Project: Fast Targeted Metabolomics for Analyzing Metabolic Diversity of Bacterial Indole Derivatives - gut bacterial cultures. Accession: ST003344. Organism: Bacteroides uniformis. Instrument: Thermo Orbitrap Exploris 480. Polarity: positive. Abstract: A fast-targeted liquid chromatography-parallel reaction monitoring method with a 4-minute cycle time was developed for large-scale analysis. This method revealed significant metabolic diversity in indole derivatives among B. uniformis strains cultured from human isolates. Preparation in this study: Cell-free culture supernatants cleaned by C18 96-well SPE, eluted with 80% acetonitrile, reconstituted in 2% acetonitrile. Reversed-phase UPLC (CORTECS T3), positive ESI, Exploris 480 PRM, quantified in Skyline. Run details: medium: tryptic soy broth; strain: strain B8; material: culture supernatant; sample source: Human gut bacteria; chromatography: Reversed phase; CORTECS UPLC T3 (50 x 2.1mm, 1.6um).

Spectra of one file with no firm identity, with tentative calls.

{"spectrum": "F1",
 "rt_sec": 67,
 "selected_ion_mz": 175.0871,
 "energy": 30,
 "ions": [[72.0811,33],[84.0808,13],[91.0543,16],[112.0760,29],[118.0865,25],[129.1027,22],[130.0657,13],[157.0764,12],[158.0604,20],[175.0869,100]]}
Assigned ions: 158.0604 C10H8NO+, 130.0657 C9H8N+, 91.0543 C7H7+. Ion formula probably C10H11N2O+.

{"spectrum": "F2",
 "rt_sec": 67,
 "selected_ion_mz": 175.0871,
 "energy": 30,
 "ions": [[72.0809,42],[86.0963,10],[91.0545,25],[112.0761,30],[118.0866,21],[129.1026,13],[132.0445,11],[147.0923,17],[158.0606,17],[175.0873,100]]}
The ion is C10H11N2O+. A better scan would help confirm this.

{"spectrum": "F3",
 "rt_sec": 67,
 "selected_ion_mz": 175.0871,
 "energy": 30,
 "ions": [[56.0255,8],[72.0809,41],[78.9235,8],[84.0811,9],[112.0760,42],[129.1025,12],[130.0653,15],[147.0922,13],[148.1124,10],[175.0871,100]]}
The ion is C10H11N2O+. A better scan would help confirm this.

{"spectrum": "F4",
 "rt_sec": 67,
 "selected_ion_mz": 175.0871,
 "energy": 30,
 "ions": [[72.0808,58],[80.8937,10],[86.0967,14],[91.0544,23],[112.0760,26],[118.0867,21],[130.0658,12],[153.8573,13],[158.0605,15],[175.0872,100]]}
The ion is C10H11N2O+. A better scan would help confirm this.

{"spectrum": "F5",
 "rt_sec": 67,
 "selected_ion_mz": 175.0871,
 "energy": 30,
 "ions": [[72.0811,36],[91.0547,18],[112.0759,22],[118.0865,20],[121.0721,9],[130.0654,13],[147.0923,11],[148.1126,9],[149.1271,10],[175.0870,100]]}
The ion is C10H11N2O+. A better scan would help confirm this.

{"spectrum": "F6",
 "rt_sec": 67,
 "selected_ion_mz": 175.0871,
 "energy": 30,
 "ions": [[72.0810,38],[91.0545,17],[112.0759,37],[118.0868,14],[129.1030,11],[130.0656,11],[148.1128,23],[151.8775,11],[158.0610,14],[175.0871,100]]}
The ion is C10H11N2O+. A better scan would help confirm this.

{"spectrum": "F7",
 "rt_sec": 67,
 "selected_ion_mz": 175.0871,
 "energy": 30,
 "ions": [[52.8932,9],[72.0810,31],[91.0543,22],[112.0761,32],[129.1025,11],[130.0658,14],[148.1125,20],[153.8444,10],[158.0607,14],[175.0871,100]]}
The ion is C10H11N2O+. A better scan would help confirm this.

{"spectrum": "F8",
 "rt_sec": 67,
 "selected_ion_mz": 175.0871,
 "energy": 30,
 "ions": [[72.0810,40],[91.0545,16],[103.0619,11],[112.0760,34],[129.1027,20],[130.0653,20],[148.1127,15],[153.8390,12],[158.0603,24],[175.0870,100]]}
The ion is C10H11N2O+. A better scan would help confirm this.

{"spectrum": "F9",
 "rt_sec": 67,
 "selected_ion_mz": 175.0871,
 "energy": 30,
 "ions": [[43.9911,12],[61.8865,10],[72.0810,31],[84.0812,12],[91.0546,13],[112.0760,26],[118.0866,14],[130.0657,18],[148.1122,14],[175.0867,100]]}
The ion is C10H11N2O+. A better scan would help confirm this.

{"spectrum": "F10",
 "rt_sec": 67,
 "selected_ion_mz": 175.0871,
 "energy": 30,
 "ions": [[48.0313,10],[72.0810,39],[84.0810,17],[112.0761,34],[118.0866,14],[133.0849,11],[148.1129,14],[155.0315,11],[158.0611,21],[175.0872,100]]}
The ion is C10H11N2O+. A better scan would help confirm this.

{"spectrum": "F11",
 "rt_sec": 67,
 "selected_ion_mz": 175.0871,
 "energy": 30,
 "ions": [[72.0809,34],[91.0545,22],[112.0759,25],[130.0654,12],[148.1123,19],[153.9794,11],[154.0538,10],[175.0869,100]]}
The ion is C10H11N2O+. A better scan would help confirm this.

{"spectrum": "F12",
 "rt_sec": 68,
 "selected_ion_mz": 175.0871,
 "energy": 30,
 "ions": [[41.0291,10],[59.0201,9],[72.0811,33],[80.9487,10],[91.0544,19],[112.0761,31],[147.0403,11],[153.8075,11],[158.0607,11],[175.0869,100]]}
The ion is C10H11N2O+. A better scan would help confirm this.

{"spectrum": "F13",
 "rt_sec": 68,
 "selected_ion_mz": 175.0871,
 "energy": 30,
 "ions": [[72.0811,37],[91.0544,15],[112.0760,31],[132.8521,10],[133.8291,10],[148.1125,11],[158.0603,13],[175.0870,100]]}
The ion is C10H11N2O+. A better scan would help confirm this.

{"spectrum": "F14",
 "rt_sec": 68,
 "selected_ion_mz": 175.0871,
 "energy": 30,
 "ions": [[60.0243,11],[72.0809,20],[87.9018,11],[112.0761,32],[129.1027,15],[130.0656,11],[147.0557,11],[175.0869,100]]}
The ion is C10H11N2O+. A better scan would help confirm this.

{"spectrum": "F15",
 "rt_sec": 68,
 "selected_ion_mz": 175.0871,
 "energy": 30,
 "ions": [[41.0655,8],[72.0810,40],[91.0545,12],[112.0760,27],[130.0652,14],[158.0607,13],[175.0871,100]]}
The ion is C10H11N2O+. A better scan would help confirm this.

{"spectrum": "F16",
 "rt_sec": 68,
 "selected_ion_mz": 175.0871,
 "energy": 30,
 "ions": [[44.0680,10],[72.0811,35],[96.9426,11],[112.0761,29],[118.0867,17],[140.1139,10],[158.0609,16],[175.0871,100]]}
The ion is C10H11N2O+. A better scan would help confirm this.

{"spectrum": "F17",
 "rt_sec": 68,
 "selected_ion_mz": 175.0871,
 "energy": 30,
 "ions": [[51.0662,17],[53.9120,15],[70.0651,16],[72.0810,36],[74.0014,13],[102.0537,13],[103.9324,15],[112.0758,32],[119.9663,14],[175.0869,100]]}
Ion formula probably C10H11N2O+. A better scan would help confirm this.

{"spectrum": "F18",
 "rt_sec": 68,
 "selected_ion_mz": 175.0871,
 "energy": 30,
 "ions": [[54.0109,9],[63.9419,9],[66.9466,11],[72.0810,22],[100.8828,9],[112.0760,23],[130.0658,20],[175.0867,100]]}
The ion is C10H11N2O+. A better scan would help confirm this.

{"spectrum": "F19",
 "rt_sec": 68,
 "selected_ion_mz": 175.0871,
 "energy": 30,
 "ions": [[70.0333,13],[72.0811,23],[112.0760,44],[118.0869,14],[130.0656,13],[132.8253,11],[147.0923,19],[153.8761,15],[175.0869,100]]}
The ion is C10H11N2O+. A better scan would help confirm this.

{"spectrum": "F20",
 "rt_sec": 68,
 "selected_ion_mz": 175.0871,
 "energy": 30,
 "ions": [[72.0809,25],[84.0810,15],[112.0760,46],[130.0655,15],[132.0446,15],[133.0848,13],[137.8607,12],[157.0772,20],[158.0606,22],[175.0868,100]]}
Main product ions: 158.0606 C10H8NO+, 157.0772 C10H9N2+, 132.0446 C8H6NO+, 130.0655 C9H8N+. Ion formula probably C10H11N2O+.

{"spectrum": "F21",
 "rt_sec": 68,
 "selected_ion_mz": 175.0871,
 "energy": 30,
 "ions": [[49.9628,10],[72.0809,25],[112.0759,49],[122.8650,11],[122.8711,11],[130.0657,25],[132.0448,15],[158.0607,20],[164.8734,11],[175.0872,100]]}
Formula candidates: C10H11N2O+ 0.89. Top candidate: [M+H]+ of C10H10N2O. Under C10H11N2O+: assigned ions: 158.0607 C10H8NO+, 132.0448 C8H6NO+, 130.0657 C9H8N+. Neutral losses: NH3 to 158.0607, CH3NO to 130.0657.

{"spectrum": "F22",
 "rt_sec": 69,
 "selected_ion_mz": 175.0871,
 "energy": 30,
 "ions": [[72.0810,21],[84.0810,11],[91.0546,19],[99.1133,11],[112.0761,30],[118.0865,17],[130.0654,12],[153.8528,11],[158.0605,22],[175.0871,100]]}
Ion formula probably C10H11N2O+.

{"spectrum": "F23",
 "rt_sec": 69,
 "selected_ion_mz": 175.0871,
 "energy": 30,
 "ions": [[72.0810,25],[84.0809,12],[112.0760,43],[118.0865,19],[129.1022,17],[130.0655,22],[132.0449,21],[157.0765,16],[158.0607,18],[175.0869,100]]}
Main product ions: 158.0607 C10H8NO+, 157.0765 C10H9N2+, 132.0449 C8H6NO+, 130.0655 C9H8N+. Ion formula probably C10H11N2O+.

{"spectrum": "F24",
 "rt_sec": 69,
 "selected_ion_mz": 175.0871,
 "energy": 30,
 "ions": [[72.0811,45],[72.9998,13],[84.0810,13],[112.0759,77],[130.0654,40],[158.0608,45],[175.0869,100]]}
Fragments: 158.0608 C10H8NO+, 130.0654 C9H8N+. Ion formula probably C10H11N2O+.

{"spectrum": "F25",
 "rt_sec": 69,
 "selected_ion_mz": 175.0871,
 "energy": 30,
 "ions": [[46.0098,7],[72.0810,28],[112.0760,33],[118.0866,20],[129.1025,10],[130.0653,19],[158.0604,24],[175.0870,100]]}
The ion is C10H11N2O+. A better scan would help confirm this.

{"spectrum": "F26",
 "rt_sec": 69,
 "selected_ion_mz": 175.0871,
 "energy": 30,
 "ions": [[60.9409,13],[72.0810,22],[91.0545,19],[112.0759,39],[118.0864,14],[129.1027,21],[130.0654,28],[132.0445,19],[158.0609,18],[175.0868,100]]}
Assigned ions: 158.0609 C10H8NO+, 132.0445 C8H6NO+, 130.0654 C9H8N+, 91.0545 C7H7+. Ion formula probably C10H11N2O+.

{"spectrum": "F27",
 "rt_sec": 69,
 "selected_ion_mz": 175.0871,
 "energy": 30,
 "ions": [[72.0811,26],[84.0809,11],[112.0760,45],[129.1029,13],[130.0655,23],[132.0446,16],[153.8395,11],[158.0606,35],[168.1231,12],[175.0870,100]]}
Assigned ions: 158.0606 C10H8NO+, 132.0446 C8H6NO+, 130.0655 C9H8N+. Ion formula probably C10H11N2O+.

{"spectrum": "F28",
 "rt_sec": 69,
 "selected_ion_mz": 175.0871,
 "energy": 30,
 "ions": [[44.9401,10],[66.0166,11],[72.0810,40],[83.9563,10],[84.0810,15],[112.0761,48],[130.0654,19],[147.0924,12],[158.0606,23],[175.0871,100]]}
Fragments: 158.0606 C10H8NO+, 147.0924 C9H11N2+, 130.0654 C9H8N+. Ion C10H11N2O+, likely [M+H]+ of C10H10N2O; structure open.

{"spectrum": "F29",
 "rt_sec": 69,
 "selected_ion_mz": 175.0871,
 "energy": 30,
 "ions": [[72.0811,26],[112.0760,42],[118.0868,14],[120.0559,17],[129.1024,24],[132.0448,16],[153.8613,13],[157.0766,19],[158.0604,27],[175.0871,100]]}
The ion is C10H11N2O+. A better scan would help confirm this.

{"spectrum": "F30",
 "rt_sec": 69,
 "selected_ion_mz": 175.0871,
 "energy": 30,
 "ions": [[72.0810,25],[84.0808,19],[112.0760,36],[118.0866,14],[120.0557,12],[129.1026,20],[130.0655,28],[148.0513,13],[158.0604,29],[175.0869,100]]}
Fragments: 158.0604 C10H8NO+, 130.0655 C9H8N+. Ion formula probably C10H11N2O+.

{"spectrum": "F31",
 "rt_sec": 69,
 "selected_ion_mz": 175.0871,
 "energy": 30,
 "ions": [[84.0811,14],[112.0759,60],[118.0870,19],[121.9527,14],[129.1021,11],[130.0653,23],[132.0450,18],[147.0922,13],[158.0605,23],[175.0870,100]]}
Formula candidates: C10H11N2O+ 0.79. Top candidate: [M+H]+ of C10H10N2O. Under C10H11N2O+: fragment formulas: 158.0605 C10H8NO+, 132.0450 C8H6NO+, 130.0653 C9H8N+. Neutral losses: NH3 to 158.0605, CO to 147.0922, CH3NO to 130.0653.

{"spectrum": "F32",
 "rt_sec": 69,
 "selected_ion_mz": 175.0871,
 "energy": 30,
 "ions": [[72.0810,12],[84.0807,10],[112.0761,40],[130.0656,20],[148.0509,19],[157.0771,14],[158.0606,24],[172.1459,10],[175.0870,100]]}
Fragments: 158.0606 C10H8NO+, 157.0771 C10H9N2+, 130.0656 C9H8N+. Ion formula probably C10H11N2O+.

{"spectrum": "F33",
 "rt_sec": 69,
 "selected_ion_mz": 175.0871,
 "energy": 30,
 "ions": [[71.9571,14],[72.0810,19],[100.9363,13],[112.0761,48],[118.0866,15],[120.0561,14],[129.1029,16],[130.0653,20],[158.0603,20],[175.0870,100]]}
The ion is C10H11N2O+. A better scan would help confirm this.

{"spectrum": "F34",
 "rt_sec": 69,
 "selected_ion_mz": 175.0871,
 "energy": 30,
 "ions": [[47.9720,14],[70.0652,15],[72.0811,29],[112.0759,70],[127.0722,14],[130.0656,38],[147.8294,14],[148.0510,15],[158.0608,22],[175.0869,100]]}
Ion C10H11N2O+, likely [M+H]+ of C10H10N2O; structure open.
